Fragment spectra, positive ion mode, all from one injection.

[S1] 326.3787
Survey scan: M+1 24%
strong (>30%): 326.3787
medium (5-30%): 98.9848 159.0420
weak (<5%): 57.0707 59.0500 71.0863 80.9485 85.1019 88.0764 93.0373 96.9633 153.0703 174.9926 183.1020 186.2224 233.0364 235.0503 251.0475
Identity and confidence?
Tentative composition C22H48N+. Retention time: 26.8 min. CE 27.5.

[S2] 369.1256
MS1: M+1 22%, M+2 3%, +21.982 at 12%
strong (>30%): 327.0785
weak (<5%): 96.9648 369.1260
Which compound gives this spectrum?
[M+H]+ of C21H21O4P; best candidate, uncertain: 2-Isopropylphenyl diphenyl phosphate, CC(C)c1ccccc1OP(=O)(Oc1ccccc1)Oc1ccccc1. Retention time: 26.8 min. CE 27.5.
Chance of each structure for C21H21O4P [M+H]+: 2-Isopropylphenyl diphenyl phosphate, CC(C)c1ccccc1OP(=O)(Oc1ccccc1)Oc1ccccc1: 57% | diphenyl (4-propan-2-ylphenyl) phosphate, CC(C)c1ccc(OP(=O)(Oc2ccccc2)Oc2ccccc2)cc1: 16% | none of these: 27%
Fragment ions: 369.1260 = precursor | 327.0785 = C18H16O4P+ (loss of C3H6)

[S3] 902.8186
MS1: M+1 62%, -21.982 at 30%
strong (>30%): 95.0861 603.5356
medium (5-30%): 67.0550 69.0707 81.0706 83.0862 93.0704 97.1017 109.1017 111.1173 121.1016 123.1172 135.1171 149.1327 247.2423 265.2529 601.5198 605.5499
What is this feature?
Tentative composition C55H109NNaO6+. Another ion of the same compound would help confirm this. Retention time: 26.9 min. CE 27.5.
Fragment ions: 605.5499 = C37H74NaO4+ | 603.5356 = C37H72NaO4+ | 601.5198 = C37H70NaO4+ | 265.2529 = C18H33O+ | 247.2423 = C18H31+ | 149.1327 = C11H17+ | 111.1173 = C8H15+ | 109.1017 = C8H13+ | 97.1017 = C7H13+ | 95.0861 = C7H11+ | 93.0704 = C7H9+ | 83.0862 = C6H11+ | 81.0706 = C6H9+ | 69.0707 = C5H9+ | 67.0550 = C5H7+

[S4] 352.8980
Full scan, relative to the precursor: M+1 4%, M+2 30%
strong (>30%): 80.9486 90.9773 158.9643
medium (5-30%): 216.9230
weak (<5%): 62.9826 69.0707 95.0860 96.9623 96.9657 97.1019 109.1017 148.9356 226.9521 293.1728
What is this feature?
Likely inorganic or metal-containing ion. Retention time: 26.8 min. CE 27.5.

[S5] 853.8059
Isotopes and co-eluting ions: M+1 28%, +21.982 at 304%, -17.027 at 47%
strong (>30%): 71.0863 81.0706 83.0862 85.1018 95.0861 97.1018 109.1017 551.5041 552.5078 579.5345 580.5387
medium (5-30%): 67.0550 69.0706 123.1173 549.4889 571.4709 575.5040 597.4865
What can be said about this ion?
Fragments with one fitting formula: 109.1017 C8H13+, 97.1018 C7H13+, 95.0861 C7H11+, 85.1018 C6H13+, 83.0862 C6H11+, 81.0706 C6H9+, 71.0863 C5H11+, 69.0706 C5H9+, 67.0550 C5H7+. Retention time: 26.9 min. CE 27.5.

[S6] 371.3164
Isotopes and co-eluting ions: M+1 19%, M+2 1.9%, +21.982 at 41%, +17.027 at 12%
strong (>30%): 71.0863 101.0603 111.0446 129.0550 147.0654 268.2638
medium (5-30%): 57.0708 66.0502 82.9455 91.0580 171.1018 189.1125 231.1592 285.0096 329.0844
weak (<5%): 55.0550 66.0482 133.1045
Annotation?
[M+H]+ of C22H42O4; probably Di(2-ethylhexyl) adipate, CCCCC(CC)COC(=O)CCCCC(=O)OCC(CC)CCCC or a near isomer. Retention time: 26.8 min. CE 27.5.
Chance of each structure for C22H42O4 [M+H]+: Di(2-ethylhexyl) adipate, CCCCC(CC)COC(=O)CCCCC(=O)OCC(CC)CCCC: 50% | none of these: 50%
Fragment ions: 189.1125 = C9H17O4+ (loss of C13H26) | 171.1018 = C9H15O3+ | 147.0654 = C6H11O4+ | 129.0550 = C6H9O3+ | 111.0446 = C6H7O2+ | 101.0603 = C5H9O2+ | 71.0863 = C5H11+ | 57.0708 = C4H9+ | 55.0550 = C4H7+

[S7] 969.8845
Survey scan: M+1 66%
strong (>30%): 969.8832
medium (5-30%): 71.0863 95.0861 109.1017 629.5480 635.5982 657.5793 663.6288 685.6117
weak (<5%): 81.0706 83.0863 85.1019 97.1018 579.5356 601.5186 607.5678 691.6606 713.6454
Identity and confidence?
Tentative composition C61H118NaO6+. Retention time: 26.9 min. CE 27.5.
Fragment ions: 969.8832 = precursor | 713.6454 = C45H86NaO4+ | 691.6606 = C43H88NaO4+ | 685.6117 = C43H82NaO4+ | 663.6288 = C41H84NaO4+ | 601.5186 = C37H70NaO4+ | 109.1017 = C8H13+ | 97.1018 = C7H13+ | 95.0861 = C7H11+ | 85.1019 = C6H13+ | 83.0863 = C6H11+ | 81.0706 = C6H9+ | 71.0863 = C5H11+

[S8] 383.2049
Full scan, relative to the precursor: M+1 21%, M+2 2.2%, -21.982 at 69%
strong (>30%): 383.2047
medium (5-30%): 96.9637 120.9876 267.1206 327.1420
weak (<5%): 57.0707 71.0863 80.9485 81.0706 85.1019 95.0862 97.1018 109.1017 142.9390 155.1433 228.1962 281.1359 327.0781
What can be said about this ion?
Likely Tributyl citrate, CCCCOC(=O)CC(O)(CC(=O)OCCCC)C(=O)OCCCC (C18H32O7, [M+Na]+). Class: Carboxylic acids and derivatives. Retention time: 26.9 min. CE 27.5.
Chance of each structure for C18H32O7 [M+Na]+: Tributyl citrate, CCCCOC(=O)CC(O)(CC(=O)OCCCC)C(=O)OCCCC: 87% | tris(2-methylpropyl) 2-hydroxypropane-1,2,3-tricarboxylate, CC(C)COC(=O)CC(O)(CC(=O)OCC(C)C)C(=O)OCC(C)C: 4% | none of these: 9%
Fragment ions: 383.2047 = precursor | 327.1420 = C14H24NaO7+ (loss of C4H8) | 155.1433 = C10H19O+ | 109.1017 = C8H13+ | 97.1018 = C7H13+ | 95.0862 = C7H11+ | 85.1019 = C6H13+ | 81.0706 = C6H9+ | 71.0863 = C5H11+ | 57.0707 = C4H9+ (piece *CCCC)

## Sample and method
Sample origin: Homo sapiens
Instrument: Thermo Q Exactive Orbitrap
Clinical group: healthy
Extract: hexane phase (neutral lipids)
Material: adipose tissue
Sample metadata: extraction phase: HEX; chromatography: Reversed phase; Thermo Accucore C18 (150 x 2.1mm,2.6um); sample source: Abdominal WAT
Dataset: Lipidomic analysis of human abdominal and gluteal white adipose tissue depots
